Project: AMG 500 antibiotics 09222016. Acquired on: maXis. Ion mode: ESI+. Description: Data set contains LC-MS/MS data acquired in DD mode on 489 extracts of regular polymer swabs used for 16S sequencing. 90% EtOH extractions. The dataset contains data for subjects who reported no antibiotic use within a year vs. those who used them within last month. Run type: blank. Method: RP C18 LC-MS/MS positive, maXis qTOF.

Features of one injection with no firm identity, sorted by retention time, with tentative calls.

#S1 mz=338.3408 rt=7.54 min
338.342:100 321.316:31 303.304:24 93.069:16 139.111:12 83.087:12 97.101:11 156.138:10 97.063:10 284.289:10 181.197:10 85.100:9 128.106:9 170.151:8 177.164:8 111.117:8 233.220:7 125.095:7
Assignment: A weak lead: FA 22:1 amide, C22H43NO, [M+H]+.

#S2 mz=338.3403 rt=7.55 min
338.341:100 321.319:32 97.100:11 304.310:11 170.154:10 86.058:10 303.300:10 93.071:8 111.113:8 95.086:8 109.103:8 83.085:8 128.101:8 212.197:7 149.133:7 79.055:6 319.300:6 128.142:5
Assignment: Composition C22H44NO+; not identified further. This scan alone may not settle the call.

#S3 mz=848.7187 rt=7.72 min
283.262:100[C18H35O2+] 311.294:85[C20H39O2+] 848.723:44[C48H98NO10+ (precursor)] 312.298:16 284.264:15 808.005:7 117.088:4 313.301:2 109.100:2
Assignment: Tentatively CCCCCCCCCCCCCCCCCC(=O)OCCOCCOCCOCCOCCOCCOCCOC(=O)CCCCCCCCCCCCCCC or a related isomer (C48H94O10, [M+NH4]+). Class: Glycerolipids.
Possible structures for C48H94O10 [M+NH4]+ (probability): 0.46 CCCCCCCCCCCCCCCCCC(=O)OCCOCCOCCOCCOCCOCCOCCOC(=O)CCCCCCCCCCCCCCC | 0.54 none of these

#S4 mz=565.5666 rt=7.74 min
310.310:100[C20H40NO+] 565.567:65[C36H73N2O2+ (precursor)] 282.278:64[C18H36NO+] 299.302:31 281.295:25[C18H37N2+] 309.323:19 327.336:17[C20H43N2O+] 311.316:15 283.282:14 157.099:8 562.525:5 212.234:5 563.349:5 312.318:4 208.107:4 563.481:4 300.306:4 312.024:4
Assignment: Likely N-[2-(hexadecanoylamino)ethyl]octadecanamide, CCCCCCCCCCCCCCCCCC(=O)NCCNC(=O)CCCCCCCCCCCCCCC or a close isomer (C36H72N2O2, [M+H]+). This scan alone may not settle the call.
Possible structures for C36H72N2O2 [M+H]+ (probability): 0.73 N-[2-(hexadecanoylamino)ethyl]octadecanamide, CCCCCCCCCCCCCCCCCC(=O)NCCNC(=O)CCCCCCCCCCCCCCC | 0.27 none of these

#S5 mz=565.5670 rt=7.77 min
565.565:100[C36H73N2O2+ (precursor)] 310.311:56[C20H40NO+] 282.280:53[C18H36NO+] 327.334:43 299.306:37[C18H39N2O+] 281.295:28[C18H37N2+] 311.315:20 309.326:18[C20H41N2+] 328.336:15 283.280:13 300.308:8 329.343:4 265.249:3 486.365:3 92.022:3 111.111:3 205.149:3 562.533:3
Assignment: Likely N-[2-(hexadecanoylamino)ethyl]octadecanamide, CCCCCCCCCCCCCCCCCC(=O)NCCNC(=O)CCCCCCCCCCCCCCC or a close isomer (C36H72N2O2, [M+H]+). Class: Fatty Acyls. This scan alone may not settle the call.
Possible structures for C36H72N2O2 [M+H]+ (probability): 0.73 N-[2-(hexadecanoylamino)ethyl]octadecanamide, CCCCCCCCCCCCCCCCCC(=O)NCCNC(=O)CCCCCCCCCCCCCCC | 0.27 none of these

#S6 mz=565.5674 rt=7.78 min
565.566:100[C36H73N2O2+ (precursor)] 282.278:94[C18H36NO+] 310.310:83[C20H40NO+] 299.305:41[C18H39N2O+] 281.294:36[C18H37N2+] 309.324:33[C20H41N2+] 327.336:31[C20H43N2O+] 311.311:25 283.281:13 328.341:10 300.308:7 265.251:6[C18H33O+] 312.310:4 247.236:4 310.271:4 251.184:3 100.085:3 177.164:3
Assignment: Likely N-[2-(hexadecanoylamino)ethyl]octadecanamide, CCCCCCCCCCCCCCCCCC(=O)NCCNC(=O)CCCCCCCCCCCCCCC or a close isomer (C36H72N2O2, [M+H]+).
Possible structures for C36H72N2O2 [M+H]+ (probability): 0.72 N-[2-(hexadecanoylamino)ethyl]octadecanamide, CCCCCCCCCCCCCCCCCC(=O)NCCNC(=O)CCCCCCCCCCCCCCC | 0.28 none of these

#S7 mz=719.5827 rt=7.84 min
719.581:100[C44H79O7+ (precursor)] 309.279:15[C20H37O2+] 310.280:5 311.295:3[C20H39O2+] 462.316:2 262.313:2 701.051:2 716.651:2 136.073:2 133.103:2 176.092:2 308.229:1 184.059:1 495.244:1 110.105:1 283.264:1[C18H35O2+] 437.342:1 575.111:1
Assignment: Best ion formula, uncertain: C44H79O7+. Another ion of the same compound would help confirm this.

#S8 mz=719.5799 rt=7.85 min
719.578:100[C44H79O7+ (precursor)] 309.277:20[C20H37O2+] 87.045:4[C4H7O2+] 310.290:4 717.494:3 717.623:3 117.087:3 306.281:2 192.805:2 283.260:2 577.519:2[C37H69O4+ (C7H10O3 lost)] 234.191:2 450.809:2 284.264:2 329.095:2 283.280:2 282.264:2 615.740:2
Assignment: Best ion formula, uncertain: C44H79O7+. Another ion of the same compound would help confirm this.

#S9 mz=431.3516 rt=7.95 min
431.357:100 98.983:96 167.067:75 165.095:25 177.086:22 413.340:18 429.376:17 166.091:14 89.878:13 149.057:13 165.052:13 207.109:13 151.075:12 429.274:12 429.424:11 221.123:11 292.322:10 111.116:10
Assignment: Losses from the precursor: H2O to 413.340.

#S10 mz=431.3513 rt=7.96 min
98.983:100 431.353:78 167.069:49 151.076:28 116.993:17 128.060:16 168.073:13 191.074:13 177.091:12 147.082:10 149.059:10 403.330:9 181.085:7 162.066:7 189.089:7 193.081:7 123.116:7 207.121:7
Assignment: Best ion formula, uncertain: C28H47O3+.

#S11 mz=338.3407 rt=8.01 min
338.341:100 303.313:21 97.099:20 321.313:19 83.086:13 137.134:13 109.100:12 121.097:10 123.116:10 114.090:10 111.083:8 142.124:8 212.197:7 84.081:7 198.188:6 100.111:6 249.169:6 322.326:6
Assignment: Composition C22H44NO+; not identified further.

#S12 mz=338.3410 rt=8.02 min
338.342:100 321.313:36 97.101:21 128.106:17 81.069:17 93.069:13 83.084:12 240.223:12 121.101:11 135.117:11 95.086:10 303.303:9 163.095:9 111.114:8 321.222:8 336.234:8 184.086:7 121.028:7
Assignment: Composition C22H44NO+; not identified further.

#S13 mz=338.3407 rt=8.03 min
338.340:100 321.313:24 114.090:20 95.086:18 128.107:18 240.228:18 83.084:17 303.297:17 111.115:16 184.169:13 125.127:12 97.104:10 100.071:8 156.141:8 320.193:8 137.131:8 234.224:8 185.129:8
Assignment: A weak lead: FA 22:1 amide, C22H43NO, [M+H]+.

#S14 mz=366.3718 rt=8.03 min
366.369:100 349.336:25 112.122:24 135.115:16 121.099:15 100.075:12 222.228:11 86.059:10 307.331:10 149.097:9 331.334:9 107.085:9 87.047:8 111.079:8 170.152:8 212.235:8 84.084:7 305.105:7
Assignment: Losses from the precursor: H2O + NH3 to 331.334.

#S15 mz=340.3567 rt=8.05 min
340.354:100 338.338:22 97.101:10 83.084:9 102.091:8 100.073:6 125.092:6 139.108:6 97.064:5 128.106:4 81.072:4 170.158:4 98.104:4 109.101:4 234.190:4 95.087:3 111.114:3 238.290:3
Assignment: Unassigned.

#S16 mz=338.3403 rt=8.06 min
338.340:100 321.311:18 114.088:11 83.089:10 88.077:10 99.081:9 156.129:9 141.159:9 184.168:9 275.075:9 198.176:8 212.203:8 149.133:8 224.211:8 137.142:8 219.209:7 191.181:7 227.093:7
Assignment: Composition C22H44NO+; not identified further. This scan alone may not settle the call.

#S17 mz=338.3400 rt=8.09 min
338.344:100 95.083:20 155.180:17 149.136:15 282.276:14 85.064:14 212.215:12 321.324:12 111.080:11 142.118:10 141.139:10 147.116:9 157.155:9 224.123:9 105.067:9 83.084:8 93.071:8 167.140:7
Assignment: Best ion formula, uncertain: C22H44NO+. This scan alone may not settle the call.

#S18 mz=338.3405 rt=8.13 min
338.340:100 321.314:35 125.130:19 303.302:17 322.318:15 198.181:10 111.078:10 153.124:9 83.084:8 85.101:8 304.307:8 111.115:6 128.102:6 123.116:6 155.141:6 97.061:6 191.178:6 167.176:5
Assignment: Probably FA 22:1 amide, C22H43NO, as [M+H]+.

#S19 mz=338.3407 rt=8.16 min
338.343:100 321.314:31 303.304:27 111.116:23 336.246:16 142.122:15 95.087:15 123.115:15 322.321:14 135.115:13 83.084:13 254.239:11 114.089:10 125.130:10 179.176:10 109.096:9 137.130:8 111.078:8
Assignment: Probably FA 22:1 amide, C22H43NO, as [M+H]+.

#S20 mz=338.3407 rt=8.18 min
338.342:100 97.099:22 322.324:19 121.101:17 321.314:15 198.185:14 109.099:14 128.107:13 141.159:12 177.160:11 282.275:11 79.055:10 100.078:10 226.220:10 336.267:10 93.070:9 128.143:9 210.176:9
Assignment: Best ion formula, uncertain: C22H44NO+.

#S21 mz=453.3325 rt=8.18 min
453.334:100[C28H46NaO3+ (precursor)] 187.037:90[C9H8NaO3+] 98.982:18 205.047:10 436.417:4 181.101:4[C14H13+] 216.144:4 85.099:4 114.961:4 207.117:3 366.092:3 270.314:3 191.179:3
Assignment: Best ion formula, uncertain: C28H46NaO3+. Another ion of the same compound would help confirm this.

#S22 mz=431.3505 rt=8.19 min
431.351:100[C28H47O3+ (precursor)] 167.070:95[C9H11O3+] 98.983:43 151.074:30[C9H11O2+] 207.100:28[C12H15O3+] 165.054:21[C9H9O3+] 165.089:17 189.090:17[C12H13O2+] 168.071:14 181.084:10 95.082:10 137.056:10 413.350:8 161.058:8 175.076:8[C11H11O2+] 193.086:7[C11H13O3+] 152.078:7 275.200:6[C18H27O2+ (C10H20O lost)]
Assignment: Composition C28H47O3+; not identified further. This scan alone may not settle the call.

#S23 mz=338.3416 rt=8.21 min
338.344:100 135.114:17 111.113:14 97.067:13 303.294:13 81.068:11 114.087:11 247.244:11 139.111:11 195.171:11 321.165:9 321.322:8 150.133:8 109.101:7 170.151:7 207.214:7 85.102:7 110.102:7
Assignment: Best ion formula, uncertain: C22H44NO+.

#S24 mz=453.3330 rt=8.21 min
187.035:100[C9H8NaO3+] 453.332:88[C28H46NaO3+ (precursor)] 205.048:19 87.046:6 85.100:5[C6H13+] 127.145:5 144.114:5 147.114:4 188.039:4 206.055:4 98.980:4 437.392:4 89.060:4 111.114:3 338.692:3 362.231:3 451.229:2
Assignment: Best ion formula, uncertain: C28H46NaO3+.
Possible structures for C28H46O3 [M+Na]+ (probability): 0.11 Cc1c(O)cc2c(c1C=O)OC(C)(CCCC(C)CCCC(C)CCCC(C)C)CC2 | 0.10 Cc1cc(O)c(C=O)c2c1OC(C)(CCCC(C)CCCC(C)CCCC(C)C)CC2 | 0.06 CC(=O)c1c(O)ccc2c1OC(C)(CCCC(C)CCCC(C)CCCC(C)C)CC2 | 0.04 CC(=O)c1cc2c(cc1O)OC(C)(CCCC(C)CCCC(C)CCCC(C)C)CC2 | 0.69 none of these

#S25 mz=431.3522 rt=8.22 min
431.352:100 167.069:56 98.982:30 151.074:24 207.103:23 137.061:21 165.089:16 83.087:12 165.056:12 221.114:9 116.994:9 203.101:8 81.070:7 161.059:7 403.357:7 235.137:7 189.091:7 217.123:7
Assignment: Composition C28H47O3+; not identified further. This scan alone may not settle the call.
